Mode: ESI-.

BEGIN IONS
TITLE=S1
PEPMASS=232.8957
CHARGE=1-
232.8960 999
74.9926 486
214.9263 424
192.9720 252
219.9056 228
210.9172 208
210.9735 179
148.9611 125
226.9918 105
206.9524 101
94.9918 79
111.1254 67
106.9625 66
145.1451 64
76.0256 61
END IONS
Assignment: Likely inorganic or metal-containing ion. Estimated probability 0.80. RT 1245 s. Collision energy 35.

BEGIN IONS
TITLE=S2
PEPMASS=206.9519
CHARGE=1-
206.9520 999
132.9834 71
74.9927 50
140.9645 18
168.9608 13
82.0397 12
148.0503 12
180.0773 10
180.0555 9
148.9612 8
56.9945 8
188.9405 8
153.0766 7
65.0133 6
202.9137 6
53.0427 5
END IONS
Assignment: Mass differences fit H2O to 188.9405. Formula: undetermined. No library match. RT 1248 s. Collision energy 35.

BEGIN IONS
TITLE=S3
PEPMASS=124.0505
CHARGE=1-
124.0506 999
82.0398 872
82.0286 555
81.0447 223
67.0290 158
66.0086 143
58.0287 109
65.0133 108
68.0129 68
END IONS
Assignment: Ion C5H6N3O-, likely [M-H]- of C5H7N3O; structure open. Estimated probability 0.90. RT 1252 s. Collision energy 35.
Chance of each structure for C5H7N3O [M-H]-: 2-amino-4-hydroxy-6-methylpyrimidine, Cc1cc(O)nc(N)n1 0.10; 3-(1H-1,2,4-triazol-5-yl)prop-1-en-2-ol, C=C(O)Cc1ncn[nH]1 0.03; none of these 0.87
Peaks: m/z 124.0506 precursor; m/z 82.0398 C3H4N3- (C2H2O lost); m/z 82.0286 C4H4NO- (CH2N2 lost); m/z 81.0447 C4H5N2- (HNCO lost); m/z 68.0129 C3H2NO- (C2H4N2 lost); m/z 67.0290 C3H3N2- (C2H3NO lost); m/z 65.0133 C3HN2- (C2H5NO lost); m/z 58.0287 C2H4NO- (C3H2N2 lost)

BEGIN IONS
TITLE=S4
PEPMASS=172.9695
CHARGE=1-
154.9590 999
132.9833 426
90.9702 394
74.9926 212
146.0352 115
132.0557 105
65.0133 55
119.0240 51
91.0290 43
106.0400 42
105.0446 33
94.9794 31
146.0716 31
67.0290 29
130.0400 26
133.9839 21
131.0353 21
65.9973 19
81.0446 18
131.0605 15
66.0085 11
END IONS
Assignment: Formula: undetermined. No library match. The spectrum may be mixed. RT 1268 s. Collision energy 35.

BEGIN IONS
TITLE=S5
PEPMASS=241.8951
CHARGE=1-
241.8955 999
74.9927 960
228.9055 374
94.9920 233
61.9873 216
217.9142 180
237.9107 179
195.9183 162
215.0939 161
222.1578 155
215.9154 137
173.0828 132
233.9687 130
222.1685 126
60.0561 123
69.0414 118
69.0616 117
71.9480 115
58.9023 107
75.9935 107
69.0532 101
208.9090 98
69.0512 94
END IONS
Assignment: Likely inorganic or metal-containing ion. Estimated probability 0.80. RT 1305 s. Collision energy 35.

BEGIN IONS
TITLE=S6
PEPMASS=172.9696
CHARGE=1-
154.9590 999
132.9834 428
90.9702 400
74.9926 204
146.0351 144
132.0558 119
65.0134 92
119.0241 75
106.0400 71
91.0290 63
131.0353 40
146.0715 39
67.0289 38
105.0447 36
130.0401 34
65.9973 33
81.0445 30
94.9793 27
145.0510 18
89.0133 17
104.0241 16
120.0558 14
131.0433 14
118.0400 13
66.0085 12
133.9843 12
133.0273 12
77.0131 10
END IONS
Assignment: Formula: undetermined. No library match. The spectrum may be mixed. RT 1351 s. Collision energy 35.

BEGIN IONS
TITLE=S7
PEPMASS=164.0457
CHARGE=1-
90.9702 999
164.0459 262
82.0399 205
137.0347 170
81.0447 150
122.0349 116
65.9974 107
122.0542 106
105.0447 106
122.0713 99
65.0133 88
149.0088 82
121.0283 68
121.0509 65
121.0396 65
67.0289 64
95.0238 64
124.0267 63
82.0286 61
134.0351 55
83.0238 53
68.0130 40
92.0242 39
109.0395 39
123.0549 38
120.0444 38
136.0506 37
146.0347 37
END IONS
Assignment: Mass differences fit C2H2O to 122.0349. Small ions: 122.0349 C5H4N3O-, 105.0447 C6H5N2-, 95.0238 C4H3N2O-, 83.0238 C3H3N2O-, 82.0399 C3H4N3-, 82.0286 C4H4NO-, 81.0447 C4H5N2-, 67.0289 C3H3N2-. Formula: undetermined. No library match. RT 1355 s. Collision energy 35.

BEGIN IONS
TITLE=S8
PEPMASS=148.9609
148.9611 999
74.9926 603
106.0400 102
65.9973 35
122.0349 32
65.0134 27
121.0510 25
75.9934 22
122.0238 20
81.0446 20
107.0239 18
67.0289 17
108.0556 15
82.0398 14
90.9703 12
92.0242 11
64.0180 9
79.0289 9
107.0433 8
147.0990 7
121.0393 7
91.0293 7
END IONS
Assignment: Formula: undetermined. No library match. RT 1373 s. Collision energy 35.

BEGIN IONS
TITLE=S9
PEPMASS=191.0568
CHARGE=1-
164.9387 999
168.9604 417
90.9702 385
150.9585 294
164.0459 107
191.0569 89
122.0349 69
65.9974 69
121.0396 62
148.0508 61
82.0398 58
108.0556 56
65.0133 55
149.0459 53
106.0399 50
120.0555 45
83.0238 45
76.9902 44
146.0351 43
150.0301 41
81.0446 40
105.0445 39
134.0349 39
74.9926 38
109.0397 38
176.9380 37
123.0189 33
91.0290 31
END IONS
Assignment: Best ion formula, uncertain: C8H7N4O2-. Another ion of the same compound would help confirm this. Some main peaks are unassigned, so the spectrum may be mixed. The spectrum may be mixed. RT 1387 s. Collision energy 35.

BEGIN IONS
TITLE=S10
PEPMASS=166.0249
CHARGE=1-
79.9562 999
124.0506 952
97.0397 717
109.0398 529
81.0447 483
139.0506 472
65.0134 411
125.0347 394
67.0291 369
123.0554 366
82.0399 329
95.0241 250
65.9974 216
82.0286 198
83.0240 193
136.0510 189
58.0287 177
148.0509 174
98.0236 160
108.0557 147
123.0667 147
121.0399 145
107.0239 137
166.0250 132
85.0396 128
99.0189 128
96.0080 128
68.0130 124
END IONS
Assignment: Small ions: 99.0189 C3H3N2O2-, 98.0236 C4H4NO2-, 96.0080 C4H2NO2-, 95.0241 C4H3N2O-, 83.0240 C3H3N2O-, 82.0286 C4H4NO-, 68.0130 C3H2NO-, 67.0291 C3H3N2-, 58.0287 C2H4NO-. Formula: undetermined. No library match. The spectrum may be mixed. RT 1388 s. Collision energy 35.

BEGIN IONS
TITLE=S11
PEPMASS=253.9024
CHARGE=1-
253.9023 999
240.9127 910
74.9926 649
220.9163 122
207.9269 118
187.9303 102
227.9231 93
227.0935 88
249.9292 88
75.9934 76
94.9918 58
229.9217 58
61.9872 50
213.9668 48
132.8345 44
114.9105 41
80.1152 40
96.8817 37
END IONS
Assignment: Likely inorganic or metal-containing ion. Estimated probability 0.65. RT 1389 s. Collision energy 35.

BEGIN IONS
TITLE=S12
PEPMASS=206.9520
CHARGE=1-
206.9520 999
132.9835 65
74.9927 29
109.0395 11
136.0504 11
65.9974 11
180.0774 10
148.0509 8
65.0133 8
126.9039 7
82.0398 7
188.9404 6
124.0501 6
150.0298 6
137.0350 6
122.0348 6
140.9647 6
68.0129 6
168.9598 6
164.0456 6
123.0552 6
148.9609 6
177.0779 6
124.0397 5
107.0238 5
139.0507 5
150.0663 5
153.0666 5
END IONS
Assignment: Formula: undetermined. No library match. RT 1394 s. Collision energy 35.

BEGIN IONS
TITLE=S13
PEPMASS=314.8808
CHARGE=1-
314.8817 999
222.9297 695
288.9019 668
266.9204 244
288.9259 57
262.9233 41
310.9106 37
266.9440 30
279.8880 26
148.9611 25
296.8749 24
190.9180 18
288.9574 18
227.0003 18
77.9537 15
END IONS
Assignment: Likely inorganic or metal-containing ion. This scan alone may not settle the call. Estimated probability 0.78. RT 1395 s. Collision energy 35.

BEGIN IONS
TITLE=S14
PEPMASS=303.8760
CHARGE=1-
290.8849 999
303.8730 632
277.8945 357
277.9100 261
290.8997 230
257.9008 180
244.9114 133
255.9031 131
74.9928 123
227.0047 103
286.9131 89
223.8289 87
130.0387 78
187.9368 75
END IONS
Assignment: Likely inorganic or metal-containing ion. Estimated probability 0.65. RT 1397 s. Collision energy 35.

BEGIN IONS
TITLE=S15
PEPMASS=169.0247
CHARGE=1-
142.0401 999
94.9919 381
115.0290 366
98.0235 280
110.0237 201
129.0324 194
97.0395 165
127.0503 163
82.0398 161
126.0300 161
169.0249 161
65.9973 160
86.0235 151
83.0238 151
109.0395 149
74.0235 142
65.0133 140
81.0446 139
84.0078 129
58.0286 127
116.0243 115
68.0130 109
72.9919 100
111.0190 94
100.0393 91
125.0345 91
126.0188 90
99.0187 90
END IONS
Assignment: Best ion formula, uncertain: C6H5N2O4-. Another ion of the same compound would help confirm this. The spectrum may be mixed. RT 1429 s. Collision energy 35.

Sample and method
MS platform: Q Exactive
Latitude and longitude as deposited: 48.15 N, 123.01 W
Time: 6 hours
Treatment: 13C7,15N-labelled homarine
Material: marine particulate matter on filter
Setting: Puget Sound seawater, 8 m depth, summer
Method: HILIC negative mode DDA
Dose: 90 nM
Dataset: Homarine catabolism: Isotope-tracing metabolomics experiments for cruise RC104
